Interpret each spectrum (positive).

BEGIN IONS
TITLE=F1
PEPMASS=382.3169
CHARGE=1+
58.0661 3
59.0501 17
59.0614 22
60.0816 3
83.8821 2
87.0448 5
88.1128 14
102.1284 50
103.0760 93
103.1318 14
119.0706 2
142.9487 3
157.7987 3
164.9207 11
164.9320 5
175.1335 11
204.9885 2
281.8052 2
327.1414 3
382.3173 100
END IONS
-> By mass alone: 103.0760 C5H11O2+, 102.1284 C6H16N+, 88.1128 C5H14N+. Observed at 0.0 min.

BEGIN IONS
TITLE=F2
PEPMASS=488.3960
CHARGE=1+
57.0708 61 C4H9+
59.0613 4
67.0550 3
80.9488 3
92.0842 3
102.1283 3
109.1018 10 C8H13+
127.1122 40 C8H15O+
327.2535 100 C19H35O4+
328.2563 8
END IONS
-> Tentative composition C27H54NO6+. Observed at 0.1 min.

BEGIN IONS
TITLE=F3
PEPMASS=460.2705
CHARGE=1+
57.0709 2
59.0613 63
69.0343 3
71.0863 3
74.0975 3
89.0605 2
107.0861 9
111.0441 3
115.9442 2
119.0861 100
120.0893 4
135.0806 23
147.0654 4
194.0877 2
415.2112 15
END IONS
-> By mass alone: 119.0861 C9H11+, 107.0861 C8H11+. Observed at 0.1 min.

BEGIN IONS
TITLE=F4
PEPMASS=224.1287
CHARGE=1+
58.0661 20 C3H8N+
60.0816 19 C3H10N+
62.9827 2
73.0293 11 C3H5O2+
79.0551 25 C6H7+
88.1129 21 C5H14N+
89.0605 2
91.0550 11 C7H7+
93.0706 82 C7H9+
102.1284 100
119.0196 3
119.0498 8 C8H7O+
121.0653 37 C8H9O+
125.0716 2
142.0352 3
149.0238 9
164.9314 3
165.0549 71 C9H9O3+
166.0657 17
182.0844 2
183.0922 25
224.1286 100 C12H18NO3+ precursor
END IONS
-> Composition C12H18NO3+; not identified further. (p = 1.00). Observed at 0.1 min.

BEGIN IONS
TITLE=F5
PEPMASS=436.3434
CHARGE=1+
57.0708 8 C4H9+
71.0864 16 C5H11+
88.1129 3
113.1331 3
149.0237 100 C8H5O3+
150.0274 4
167.0343 14 C8H7O4+
279.1599 3
END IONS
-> C26H46NO4+; most likely C26H42O4 as [M+NH4]+. No structure assigned. Class: Benzene and substituted derivatives. (p = 0.93). Observed at 0.2 min.
Chance of each structure for C26H42O4 [M+NH4]+: 0.11 Dinonyl phthalate, CCCCCCCCCOC(=O)c1ccccc1C(=O)OCCCCCCCCC; 0.05 Octyl decyl phthalate, CCCCCCCCCCOC(=O)c1ccccc1C(=O)OCCCCCCCC; 0.04 1-O-heptyl 2-O-undecyl benzene-1,2-dicarboxylate, CCCCCCCCCCCOC(=O)c1ccccc1C(=O)OCCCCCCC; 0.03 bis(2-ethylheptyl) benzene-1,2-dicarboxylate, CCCCCC(CC)COC(=O)c1ccccc1C(=O)OCC(CC)CCCCC; 0.77 not listed

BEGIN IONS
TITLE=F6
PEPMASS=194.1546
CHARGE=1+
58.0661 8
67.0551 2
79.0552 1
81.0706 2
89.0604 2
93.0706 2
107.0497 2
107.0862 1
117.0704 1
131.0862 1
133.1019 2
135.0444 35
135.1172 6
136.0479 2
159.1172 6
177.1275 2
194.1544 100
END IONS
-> C12H20NO+; most likely C12H19NO as [M+H]+. No structure assigned. Observed at 0.3 min.

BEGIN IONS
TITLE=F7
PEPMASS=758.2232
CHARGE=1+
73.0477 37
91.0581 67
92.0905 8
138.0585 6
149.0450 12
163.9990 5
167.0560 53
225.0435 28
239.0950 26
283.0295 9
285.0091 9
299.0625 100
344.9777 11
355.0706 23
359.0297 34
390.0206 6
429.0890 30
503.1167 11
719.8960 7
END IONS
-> Reads as siloxane background ion. (p = 0.95). Observed at 0.3 min.

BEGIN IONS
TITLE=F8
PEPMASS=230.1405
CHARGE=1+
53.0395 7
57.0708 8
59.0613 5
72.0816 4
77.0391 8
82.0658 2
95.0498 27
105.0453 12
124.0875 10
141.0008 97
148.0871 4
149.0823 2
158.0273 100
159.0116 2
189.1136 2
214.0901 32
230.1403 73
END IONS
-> Tentative composition C12H16N5+. This spectrum alone may not be enough to confirm it. Some main peaks are unassigned, so the spectrum may be mixed. Observed at 0.3 min.

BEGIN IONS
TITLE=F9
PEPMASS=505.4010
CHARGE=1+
59.0612 100 C2H7N2+
102.1283 12 C6H16N+
153.9477 3
471.9129 4
END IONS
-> Tentative composition C30H53N2O4+. This ion alone may not settle the call. (p = 0.54). Observed at 0.5 min.

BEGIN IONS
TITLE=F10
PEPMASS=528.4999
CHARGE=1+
55.0551 8 C4H7+
57.0708 76 C4H9+
59.0613 10
71.0864 100 C5H11+
72.0896 2
83.0500 3
85.1019 56 C6H13+
88.1126 4
99.1176 5 C7H15+
101.0603 42 C5H9O2+
111.0445 34 C6H7O2+
113.1328 4 C8H17+
129.0550 45 C6H9O3+
147.0655 35 C6H11O4+
180.0208 2
311.2586 33
329.2688 15
391.3204 2
511.4732 14 C32H63O4+
END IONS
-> C32H66NO4+; most likely C32H62O4 as [M+NH4]+. No structure assigned. Class: Fatty Acyls. (p = 0.89). Observed at 0.5 min.
Chance of each structure for C32H62O4 [M+NH4]+: 0.16 bis(11-methyldodecyl) hexanedioate, CC(C)CCCCCCCCCCOC(=O)CCCCC(=O)OCCCCCCCCCCC(C)C; 0.12 ditridecyl hexanedioate, CCCCCCCCCCCCCOC(=O)CCCCC(=O)OCCCCCCCCCCCCC; 0.72 not listed

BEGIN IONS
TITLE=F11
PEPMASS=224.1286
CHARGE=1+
58.0660 14 C3H8N+
59.0610 2
60.0817 17 C3H10N+
62.9825 3
64.0917 2
73.0293 6 C3H5O2+
79.0552 25 C6H7+
80.0298 3
87.1018 2
88.1127 27 C5H14N+
91.0550 13 C7H7+
93.0705 67 C7H9+
102.1284 100
119.0495 5 C8H7O+
121.0653 34 C8H9O+
149.0238 10
164.9315 6
165.0547 68 C9H9O3+
166.0653 17
167.0721 3
183.0923 16
224.1284 98 C12H18NO3+ precursor
END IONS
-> Composition C12H18NO3+; not identified further. (p = 1.00). Observed at 0.6 min.

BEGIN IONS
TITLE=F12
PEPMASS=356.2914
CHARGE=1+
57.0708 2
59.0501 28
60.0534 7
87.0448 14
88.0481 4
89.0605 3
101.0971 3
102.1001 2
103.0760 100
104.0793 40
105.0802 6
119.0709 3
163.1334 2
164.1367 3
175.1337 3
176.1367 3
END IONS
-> By mass alone: 103.0760 C5H11O2+, 87.0448 C4H7O2+. Observed at 0.6 min.

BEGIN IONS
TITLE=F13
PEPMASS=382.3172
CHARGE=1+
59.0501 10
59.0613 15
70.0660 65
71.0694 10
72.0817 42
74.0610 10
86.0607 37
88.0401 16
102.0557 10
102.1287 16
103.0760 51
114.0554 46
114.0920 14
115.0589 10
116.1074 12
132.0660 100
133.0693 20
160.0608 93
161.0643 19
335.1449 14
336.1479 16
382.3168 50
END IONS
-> By mass alone: 132.0660 C5H10NO3+, 116.1074 C6H14NO+, 114.0920 C6H12NO+, 114.0554 C5H8NO2+, 103.0760 C5H11O2+, 102.1287 C6H16N+, 102.0557 C4H8NO2+, 88.0401 C3H6NO2+, 86.0607 C4H8NO+, 74.0610 C3H8NO+, 72.0817 C4H10N+, 70.0660 C4H8N+, 59.0613 C2H7N2+. Observed at 0.6 min.

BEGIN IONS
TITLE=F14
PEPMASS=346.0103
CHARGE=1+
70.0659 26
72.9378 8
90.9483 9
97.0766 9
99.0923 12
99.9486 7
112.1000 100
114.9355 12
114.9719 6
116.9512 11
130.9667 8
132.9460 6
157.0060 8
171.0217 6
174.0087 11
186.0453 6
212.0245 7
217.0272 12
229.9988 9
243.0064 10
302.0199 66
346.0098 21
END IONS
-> By mass alone: 99.0923 C5H11N2+, 97.0766 C5H9N2+, 70.0659 C4H8N+. Observed at 0.6 min.

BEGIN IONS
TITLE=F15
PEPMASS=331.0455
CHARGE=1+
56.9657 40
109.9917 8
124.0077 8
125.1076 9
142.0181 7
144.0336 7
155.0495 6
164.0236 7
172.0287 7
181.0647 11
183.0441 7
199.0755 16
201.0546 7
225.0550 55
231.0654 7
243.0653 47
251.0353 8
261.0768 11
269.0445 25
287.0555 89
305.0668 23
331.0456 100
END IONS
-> Losses from the precursor: CO2 to 287.0555. By mass alone: 125.1076 C7H13N2+. Observed at 0.7 min.

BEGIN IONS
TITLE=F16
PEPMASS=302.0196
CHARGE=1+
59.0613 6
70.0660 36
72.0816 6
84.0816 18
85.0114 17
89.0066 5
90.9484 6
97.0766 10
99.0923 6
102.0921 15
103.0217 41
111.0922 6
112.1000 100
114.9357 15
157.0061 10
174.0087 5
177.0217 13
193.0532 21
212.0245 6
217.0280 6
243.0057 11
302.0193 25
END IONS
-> By mass alone: 99.0923 C5H11N2+, 97.0766 C5H9N2+, 84.0816 C5H10N+, 72.0816 C4H10N+, 70.0660 C4H8N+. Observed at 0.7 min.

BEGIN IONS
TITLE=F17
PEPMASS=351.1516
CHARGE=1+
59.0613 100 C2H7N2+
130.1417 2
132.0659 15 C5H10NO3+
160.0607 37 C6H10NO4+
293.0984 36 C10H17N2O8+
294.1020 3
317.0563 2
END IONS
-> Tentative composition C12H23N4O8+. (p = 0.53). Observed at 0.7 min.
Chance of each structure for C12H22N4O8 [M+H]+: 0.28 NCC(N)OC(=O)CN(CCN(CC(=O)O)CC(=O)O)CC(=O)O; 0.72 not listed

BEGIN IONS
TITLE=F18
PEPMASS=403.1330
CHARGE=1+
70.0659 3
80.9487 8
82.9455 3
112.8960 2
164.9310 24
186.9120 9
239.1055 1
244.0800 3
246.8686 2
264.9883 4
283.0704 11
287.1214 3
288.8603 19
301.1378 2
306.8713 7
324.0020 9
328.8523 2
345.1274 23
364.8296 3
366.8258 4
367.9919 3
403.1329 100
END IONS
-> Composition C14H24N2NaO10+; not identified further. Observed at 0.7 min.

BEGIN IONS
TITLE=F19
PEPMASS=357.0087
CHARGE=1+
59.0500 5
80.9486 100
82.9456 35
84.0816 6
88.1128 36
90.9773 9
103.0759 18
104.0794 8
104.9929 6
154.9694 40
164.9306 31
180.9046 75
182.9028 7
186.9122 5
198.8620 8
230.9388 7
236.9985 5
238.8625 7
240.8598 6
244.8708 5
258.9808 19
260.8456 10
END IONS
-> Reads as inorganic or metal-containing ion. (p = 0.65). Observed at 0.7 min.

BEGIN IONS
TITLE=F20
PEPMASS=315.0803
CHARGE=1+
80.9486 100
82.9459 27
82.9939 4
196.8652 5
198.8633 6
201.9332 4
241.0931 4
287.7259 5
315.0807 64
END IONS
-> Tentative composition C10H16N2NaO8+. Some main peaks are unassigned, so the spectrum may be mixed. Observed at 0.7 min.

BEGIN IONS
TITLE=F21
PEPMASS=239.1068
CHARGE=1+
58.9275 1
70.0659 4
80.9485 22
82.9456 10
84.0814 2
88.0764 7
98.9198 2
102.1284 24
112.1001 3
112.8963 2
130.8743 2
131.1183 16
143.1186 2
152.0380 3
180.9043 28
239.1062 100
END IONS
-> Composition C8H19N2O4S+; not identified further. Observed at 0.7 min.

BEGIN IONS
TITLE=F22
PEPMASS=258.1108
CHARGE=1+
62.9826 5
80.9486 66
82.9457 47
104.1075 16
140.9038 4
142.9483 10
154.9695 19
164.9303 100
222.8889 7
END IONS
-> Reads as inorganic or metal-containing ion. (p = 0.80). Observed at 0.7 min.

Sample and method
Source: Homo sapiens
Sample metadata: method: positive mode (ESI+); material: plasma; extract: chloroform/methanol (2:1)
Project: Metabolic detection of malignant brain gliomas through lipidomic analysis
